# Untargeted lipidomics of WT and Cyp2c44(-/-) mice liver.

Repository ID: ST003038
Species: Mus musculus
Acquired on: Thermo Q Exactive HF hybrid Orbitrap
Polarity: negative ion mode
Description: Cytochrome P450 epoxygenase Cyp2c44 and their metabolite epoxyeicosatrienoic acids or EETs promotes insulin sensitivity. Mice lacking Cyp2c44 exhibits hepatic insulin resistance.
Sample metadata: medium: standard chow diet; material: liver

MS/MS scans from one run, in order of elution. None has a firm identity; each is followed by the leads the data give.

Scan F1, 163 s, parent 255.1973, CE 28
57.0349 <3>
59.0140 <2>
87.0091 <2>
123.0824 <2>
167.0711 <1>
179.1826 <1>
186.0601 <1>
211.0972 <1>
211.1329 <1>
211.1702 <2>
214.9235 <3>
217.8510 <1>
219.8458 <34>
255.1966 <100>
Low-mass fragments fit 87.0091 C3H3O3-, 57.0349 C3H5O-. The spectrum may be mixed.

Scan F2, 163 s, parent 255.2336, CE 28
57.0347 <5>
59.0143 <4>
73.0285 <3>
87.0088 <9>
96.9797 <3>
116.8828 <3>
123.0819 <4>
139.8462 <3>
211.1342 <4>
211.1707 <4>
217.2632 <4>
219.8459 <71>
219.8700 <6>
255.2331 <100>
Ion formula C16H31O2-; adduct and structure open. The spectrum may be mixed.

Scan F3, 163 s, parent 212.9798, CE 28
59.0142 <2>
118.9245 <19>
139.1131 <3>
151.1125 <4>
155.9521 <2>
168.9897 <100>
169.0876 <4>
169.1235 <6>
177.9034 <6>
Likely PFBA, O=C(O)C(F)(F)C(F)(F)C(F)(F)F or a close isomer (C4HF7O2, [M-H]-). The spectrum may be mixed.
Candidates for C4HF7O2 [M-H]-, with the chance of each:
PFBA, O=C(O)C(F)(F)C(F)(F)C(F)(F)F, p=48%
not listed, p=52%
Peak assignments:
168.9897 = C3F7- (loss of CO2)

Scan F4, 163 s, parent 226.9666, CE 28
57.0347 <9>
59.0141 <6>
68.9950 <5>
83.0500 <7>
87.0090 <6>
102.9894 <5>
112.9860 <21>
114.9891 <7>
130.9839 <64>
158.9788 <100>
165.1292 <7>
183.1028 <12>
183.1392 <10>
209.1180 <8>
No annotation. The spectrum may be mixed.

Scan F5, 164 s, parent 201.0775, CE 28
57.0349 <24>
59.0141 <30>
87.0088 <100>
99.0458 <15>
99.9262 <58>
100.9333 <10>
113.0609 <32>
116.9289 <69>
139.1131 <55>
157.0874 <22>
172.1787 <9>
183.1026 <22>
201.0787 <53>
Tentative composition C9H13O5-. This spectrum alone may not be enough to confirm it. The spectrum may be mixed.
Peak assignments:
201.0787 = precursor
157.0874 = C8H13O3- (loss of CO2)
113.0609 = C6H9O2- (loss of C3H4O3)
99.0458 = C5H7O2-
87.0088 = C3H3O3-
59.0141 = C2H3O2-
57.0349 = C3H5O-

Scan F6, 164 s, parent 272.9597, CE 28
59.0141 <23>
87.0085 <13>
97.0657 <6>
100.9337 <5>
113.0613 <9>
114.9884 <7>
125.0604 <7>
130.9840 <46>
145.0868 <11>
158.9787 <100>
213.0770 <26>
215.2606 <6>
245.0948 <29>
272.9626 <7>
Low-mass fragments fit 59.0141 C2H3O2-. The spectrum may be mixed.

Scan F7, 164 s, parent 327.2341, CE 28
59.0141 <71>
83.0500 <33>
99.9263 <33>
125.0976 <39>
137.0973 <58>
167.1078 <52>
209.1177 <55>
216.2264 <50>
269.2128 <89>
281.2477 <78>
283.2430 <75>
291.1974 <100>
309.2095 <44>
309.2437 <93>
Mass differences fit CO2 to 283.2430. Low-mass fragments fit 137.0973 C9H13O-, 125.0976 C8H13O-, 83.0500 C5H7O-, 59.0141 C2H3O2-. The spectrum may be mixed.

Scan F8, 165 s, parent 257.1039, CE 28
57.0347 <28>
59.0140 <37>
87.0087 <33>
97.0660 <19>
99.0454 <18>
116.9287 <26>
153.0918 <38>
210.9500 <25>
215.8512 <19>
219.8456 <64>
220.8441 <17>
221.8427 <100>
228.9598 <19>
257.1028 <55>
Tentative composition C12H17O6-. A better scan would help confirm this. The spectrum may be mixed.

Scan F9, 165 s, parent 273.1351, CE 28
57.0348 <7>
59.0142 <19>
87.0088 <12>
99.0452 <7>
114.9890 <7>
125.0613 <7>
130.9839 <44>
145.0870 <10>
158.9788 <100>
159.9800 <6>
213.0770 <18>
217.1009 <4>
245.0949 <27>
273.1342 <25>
Ion formula C13H21O6-; adduct and structure open. This ion alone may not settle the call. Some main peaks are unassigned, so the spectrum may be mixed. The spectrum may be mixed.

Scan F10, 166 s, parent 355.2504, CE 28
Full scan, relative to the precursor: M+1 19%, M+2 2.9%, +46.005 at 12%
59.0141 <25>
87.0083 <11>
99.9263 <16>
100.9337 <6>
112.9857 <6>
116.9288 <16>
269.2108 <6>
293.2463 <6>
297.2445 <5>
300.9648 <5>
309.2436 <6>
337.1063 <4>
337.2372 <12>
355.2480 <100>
Tentative composition C20H35O5-. A better scan would help confirm this.

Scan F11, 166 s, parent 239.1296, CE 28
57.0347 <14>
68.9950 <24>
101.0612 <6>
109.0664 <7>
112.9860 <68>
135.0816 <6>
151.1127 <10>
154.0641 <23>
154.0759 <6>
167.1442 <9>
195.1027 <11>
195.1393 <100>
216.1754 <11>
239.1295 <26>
Tentative composition C13H19O4-. The spectrum may be mixed.
Peak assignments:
239.1295 = precursor
195.1393 = C12H19O2- (loss of CO2)
195.1027 = C11H15O3- (loss of C2H4O)
167.1442 = C11H19O- (loss of C2O3)
154.0641 = C8H10O3-•
151.1127 = C10H15O- (loss of C3H4O3)
135.0816 = C9H11O-
109.0664 = C7H9O-
101.0612 = C5H9O2-
57.0347 = C3H5O-

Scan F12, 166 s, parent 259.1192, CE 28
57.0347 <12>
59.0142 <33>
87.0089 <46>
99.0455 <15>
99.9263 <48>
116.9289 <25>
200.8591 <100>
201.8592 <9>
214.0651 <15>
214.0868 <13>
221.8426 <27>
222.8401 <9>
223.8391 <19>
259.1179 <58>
Ion formula C12H19O6-; adduct and structure open. A better scan would help confirm this. The spectrum may be mixed.

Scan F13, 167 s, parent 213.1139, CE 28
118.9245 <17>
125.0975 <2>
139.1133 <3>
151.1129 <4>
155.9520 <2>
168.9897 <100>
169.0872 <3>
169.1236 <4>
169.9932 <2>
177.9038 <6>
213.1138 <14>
Tentative composition C11H17O4-. Possibly formed in the source. Some main peaks are unassigned, so the spectrum may be mixed. The spectrum may be mixed.

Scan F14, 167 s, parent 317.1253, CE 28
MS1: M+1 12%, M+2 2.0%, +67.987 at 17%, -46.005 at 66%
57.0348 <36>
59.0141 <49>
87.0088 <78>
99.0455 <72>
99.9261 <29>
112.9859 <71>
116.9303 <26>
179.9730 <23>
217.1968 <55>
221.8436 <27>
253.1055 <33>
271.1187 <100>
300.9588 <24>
Tentative composition C14H21O8-. A better scan would help confirm this.
Peak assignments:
271.1187 = C13H19O6- (loss of CH2O2)
99.0455 = C5H7O2-
87.0088 = C3H3O3-
59.0141 = C2H3O2-
57.0348 = C3H5O-

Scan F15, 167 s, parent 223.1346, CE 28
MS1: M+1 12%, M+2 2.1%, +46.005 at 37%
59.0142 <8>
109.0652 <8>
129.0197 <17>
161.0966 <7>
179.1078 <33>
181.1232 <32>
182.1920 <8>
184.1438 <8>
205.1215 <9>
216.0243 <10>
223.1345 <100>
Tentative composition C13H19O3-. A better scan would help confirm this.
Peak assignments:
223.1345 = precursor
181.1232 = C11H17O2- (loss of C2H2O)
179.1078 = C11H15O2- (loss of C2H4O)
161.0966 = C11H13O- (loss of C2H6O2)
109.0652 = C7H9O-
59.0142 = C2H3O2-

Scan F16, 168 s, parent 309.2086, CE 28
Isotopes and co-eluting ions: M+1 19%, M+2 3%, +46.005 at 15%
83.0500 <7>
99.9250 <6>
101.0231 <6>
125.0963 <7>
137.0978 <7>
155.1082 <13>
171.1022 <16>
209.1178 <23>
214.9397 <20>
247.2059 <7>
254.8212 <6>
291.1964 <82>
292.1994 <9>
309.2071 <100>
Likely formula C18H30O4 ([M-H]-, ion C18H29O4-).
Peak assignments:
309.2071 = precursor
291.1964 = C18H27O3- (loss of H2O)
209.1178 = C12H17O3-
171.1022 = C9H15O3-
155.1082 = C9H15O2-
137.0978 = C9H13O-
83.0500 = C5H7O-

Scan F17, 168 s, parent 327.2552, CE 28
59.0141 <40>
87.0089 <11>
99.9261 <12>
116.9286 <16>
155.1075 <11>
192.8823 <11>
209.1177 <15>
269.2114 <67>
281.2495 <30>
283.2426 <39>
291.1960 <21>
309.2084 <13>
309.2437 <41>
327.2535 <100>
Tentative composition C19H35O4-. The spectrum may be mixed.

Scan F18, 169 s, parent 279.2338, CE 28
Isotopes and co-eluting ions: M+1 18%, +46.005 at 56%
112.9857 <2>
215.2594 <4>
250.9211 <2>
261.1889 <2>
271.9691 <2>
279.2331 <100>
Tentative composition C18H31O2-.

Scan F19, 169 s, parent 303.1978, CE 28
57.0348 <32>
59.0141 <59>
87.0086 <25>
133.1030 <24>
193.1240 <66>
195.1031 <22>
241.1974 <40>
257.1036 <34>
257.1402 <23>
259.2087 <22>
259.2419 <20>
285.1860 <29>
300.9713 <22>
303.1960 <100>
Tentative composition C19H27O3-. A better scan would help confirm this. The spectrum may be mixed.
Peak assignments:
303.1960 = precursor
285.1860 = C19H25O2- (loss of H2O)
241.1974 = C18H25- (loss of CH2O3)
195.1031 = C11H15O3-
193.1240 = C12H17O2-
133.1030 = C10H13-
87.0086 = C3H3O3-
59.0141 = C2H3O2-
57.0348 = C3H5O-

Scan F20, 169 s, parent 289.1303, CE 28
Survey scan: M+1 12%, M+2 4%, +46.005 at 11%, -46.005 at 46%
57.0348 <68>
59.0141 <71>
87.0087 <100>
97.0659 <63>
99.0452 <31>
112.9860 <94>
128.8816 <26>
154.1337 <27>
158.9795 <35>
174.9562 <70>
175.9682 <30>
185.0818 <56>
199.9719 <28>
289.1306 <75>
Tentative composition C13H21O7-. A better scan would help confirm this.
Peak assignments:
289.1306 = precursor
185.0818 = C9H13O4-
99.0452 = C5H7O2-
97.0659 = C6H9O-
87.0087 = C3H3O3-
59.0141 = C2H3O2-
57.0348 = C3H5O-

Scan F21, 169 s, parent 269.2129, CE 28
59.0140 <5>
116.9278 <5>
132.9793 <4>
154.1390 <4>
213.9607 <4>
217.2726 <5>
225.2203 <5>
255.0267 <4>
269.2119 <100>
Ion formula C16H29O3-; adduct and structure open. A better scan would help confirm this. The spectrum may be mixed.

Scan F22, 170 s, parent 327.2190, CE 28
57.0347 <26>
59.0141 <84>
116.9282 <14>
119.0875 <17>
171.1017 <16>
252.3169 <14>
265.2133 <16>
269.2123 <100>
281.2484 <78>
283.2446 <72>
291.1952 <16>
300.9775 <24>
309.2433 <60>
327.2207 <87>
Tentative composition C18H31O5-. A better scan would help confirm this. The spectrum may be mixed.

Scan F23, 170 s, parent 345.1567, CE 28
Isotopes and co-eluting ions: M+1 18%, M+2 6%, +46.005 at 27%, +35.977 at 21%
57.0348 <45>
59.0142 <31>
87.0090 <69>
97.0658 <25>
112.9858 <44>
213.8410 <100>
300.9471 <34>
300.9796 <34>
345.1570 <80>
Low-mass fragments fit 97.0658 C6H9O-, 87.0090 C3H3O3-, 59.0142 C2H3O2-, 57.0348 C3H5O-.

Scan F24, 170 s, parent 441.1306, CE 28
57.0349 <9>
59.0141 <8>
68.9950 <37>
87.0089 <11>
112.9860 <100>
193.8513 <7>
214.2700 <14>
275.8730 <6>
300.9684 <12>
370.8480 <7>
Low-mass fragments fit 87.0089 C3H3O3-, 59.0141 C2H3O2-, 57.0349 C3H5O-. The spectrum may be mixed.

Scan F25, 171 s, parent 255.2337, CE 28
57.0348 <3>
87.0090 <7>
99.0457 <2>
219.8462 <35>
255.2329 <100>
Tentative composition C16H31O2-. The spectrum may be mixed.

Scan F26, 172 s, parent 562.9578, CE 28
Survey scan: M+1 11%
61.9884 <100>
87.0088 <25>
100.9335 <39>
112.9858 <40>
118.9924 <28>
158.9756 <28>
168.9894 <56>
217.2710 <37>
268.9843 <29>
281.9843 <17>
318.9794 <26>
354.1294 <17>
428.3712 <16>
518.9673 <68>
Reads as inorganic or metal-containing ion.

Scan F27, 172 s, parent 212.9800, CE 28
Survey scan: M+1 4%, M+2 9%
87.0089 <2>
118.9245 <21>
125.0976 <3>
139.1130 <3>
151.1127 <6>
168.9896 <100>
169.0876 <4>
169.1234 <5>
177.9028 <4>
Likely PFBA, O=C(O)C(F)(F)C(F)(F)C(F)(F)F or a close isomer (C4HF7O2, [M-H]-).
Candidates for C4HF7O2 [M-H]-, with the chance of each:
PFBA, O=C(O)C(F)(F)C(F)(F)C(F)(F)F, p=48%
not listed, p=52%
Peak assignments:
168.9896 = C3F7- (loss of CO2)

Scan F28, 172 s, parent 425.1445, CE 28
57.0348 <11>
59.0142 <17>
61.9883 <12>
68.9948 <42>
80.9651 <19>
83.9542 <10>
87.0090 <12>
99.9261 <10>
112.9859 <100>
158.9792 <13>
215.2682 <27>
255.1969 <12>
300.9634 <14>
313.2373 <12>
Low-mass fragments fit 87.0090 C3H3O3-, 59.0142 C2H3O2-, 57.0348 C3H5O-. The spectrum may be mixed.

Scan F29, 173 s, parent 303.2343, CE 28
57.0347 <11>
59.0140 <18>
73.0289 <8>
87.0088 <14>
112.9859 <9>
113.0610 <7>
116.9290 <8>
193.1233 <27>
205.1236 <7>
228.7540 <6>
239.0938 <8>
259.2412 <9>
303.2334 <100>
Likely formula C20H32O2 ([M-H]-, ion C20H31O2-). A better scan would help confirm this. The spectrum may be mixed.
Peak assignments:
303.2334 = precursor
205.1236 = C13H17O2- (loss of C7H14)
193.1233 = C12H17O2-
113.0610 = C6H9O2-
73.0289 = C3H5O2-
59.0140 = C2H3O2-
57.0347 = C3H5O-
